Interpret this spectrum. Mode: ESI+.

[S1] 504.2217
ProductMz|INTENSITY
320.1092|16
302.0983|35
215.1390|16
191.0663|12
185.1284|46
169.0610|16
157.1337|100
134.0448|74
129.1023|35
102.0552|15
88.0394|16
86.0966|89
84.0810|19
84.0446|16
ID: Low-mass fragments fit 169.0610 C7H9N2O3+, 157.1337 C8H17N2O+, 129.1023 C6H13N2O+, 102.0552 C4H8NO2+, 88.0394 C3H6NO2+, 86.0966 C5H12N+, 84.0810 C5H10N+, 84.0446 C4H6NO+. Commonly read as 86.0966 (leucine or isoleucine immonium), 84.0810 (lysine or pipecolate immonium), 84.0446 (glutamate or glutamine fragment), though other structures fit. Formula: undetermined. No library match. Retention 35 s.

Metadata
Source: Bacillus subtilis
Instrument: Q Exactive
Project: Bacillus-Fungus interaction IV
